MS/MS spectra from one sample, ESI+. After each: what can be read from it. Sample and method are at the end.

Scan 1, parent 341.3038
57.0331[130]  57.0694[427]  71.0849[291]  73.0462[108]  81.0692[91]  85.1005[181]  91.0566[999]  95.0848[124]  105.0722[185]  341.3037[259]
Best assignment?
Ion formula C21H41O3+; adduct and structure open. Retention time: 10.3 min.

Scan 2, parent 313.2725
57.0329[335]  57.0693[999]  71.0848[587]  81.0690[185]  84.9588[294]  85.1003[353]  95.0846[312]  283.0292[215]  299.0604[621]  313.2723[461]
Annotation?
Peaks explained: 71.0848 C5H11+, 57.0693 C4H9+. Tentatively the lipid MG 16:0 (C19H38O4, [M+H-H2O]+). Retention time: 10.4 min.

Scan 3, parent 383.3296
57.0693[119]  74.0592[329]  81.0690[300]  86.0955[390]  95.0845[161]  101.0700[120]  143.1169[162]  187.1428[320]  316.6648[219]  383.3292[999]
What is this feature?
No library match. No formula scored well. Fragments with one fitting formula: 143.1169 C7H15N2O+, 101.0700 C4H9N2O+, 95.0845 C7H11+, 86.0955 C5H12N+, 81.0690 C6H9+, 74.0592 C3H8NO+, 57.0693 C4H9+. Possible markers: 86.0955 (leucine or isoleucine immonium). Retention time: 10.4 min.

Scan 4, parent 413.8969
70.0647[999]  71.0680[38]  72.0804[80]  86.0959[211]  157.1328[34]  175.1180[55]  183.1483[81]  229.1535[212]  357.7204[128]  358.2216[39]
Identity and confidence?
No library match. No formula scored well. Fragments with one fitting formula: 86.0959 C5H12N+, 72.0804 C4H10N+, 70.0647 C4H8N+. Possible markers: 86.0959 (leucine or isoleucine immonium), 70.0647 (proline immonium). Retention time: 10.4 min.

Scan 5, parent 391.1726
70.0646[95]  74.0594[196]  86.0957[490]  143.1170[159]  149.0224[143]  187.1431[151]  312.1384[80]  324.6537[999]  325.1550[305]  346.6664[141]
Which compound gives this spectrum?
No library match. No formula scored well. Fragments with one fitting formula: 143.1170 C7H15N2O+, 86.0957 C5H12N+, 74.0594 C3H8NO+, 70.0646 C4H8N+. Possible markers: 86.0957 (leucine or isoleucine immonium). Retention time: 10.4 min.

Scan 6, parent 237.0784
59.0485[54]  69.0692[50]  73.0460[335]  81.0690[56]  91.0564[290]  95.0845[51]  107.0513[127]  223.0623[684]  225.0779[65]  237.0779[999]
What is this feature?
Reads as siloxane background ion. Retention time: 10.4 min.

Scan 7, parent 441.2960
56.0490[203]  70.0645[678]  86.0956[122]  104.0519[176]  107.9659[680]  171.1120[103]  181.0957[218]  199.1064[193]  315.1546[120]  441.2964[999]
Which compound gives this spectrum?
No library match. No formula scored well. Fragments with one fitting formula: 171.1120 C8H15N2O2+, 86.0956 C5H12N+, 70.0645 C4H8N+, 56.0490 C3H6N+. Possible markers: 86.0956 (leucine or isoleucine immonium), 70.0645 (proline immonium). Retention time: 10.4 min.

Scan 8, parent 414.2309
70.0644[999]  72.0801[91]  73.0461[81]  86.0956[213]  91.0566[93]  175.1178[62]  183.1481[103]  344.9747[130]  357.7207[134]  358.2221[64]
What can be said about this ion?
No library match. No formula scored well. Fragments with one fitting formula: 86.0956 C5H12N+, 72.0801 C4H10N+, 70.0644 C4H8N+. Possible markers: 86.0956 (leucine or isoleucine immonium), 70.0644 (proline immonium). Retention time: 10.4 min.

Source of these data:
Species: Homo sapiens
Mass spectrometer: Orbitrap Fusion Lumos
Sample: method: C18 HSS T3, positive mode; group: suite 3 material B; material: plasma (NIST RM 8231 suite); extract: cold ethanol protein precipitation
Title: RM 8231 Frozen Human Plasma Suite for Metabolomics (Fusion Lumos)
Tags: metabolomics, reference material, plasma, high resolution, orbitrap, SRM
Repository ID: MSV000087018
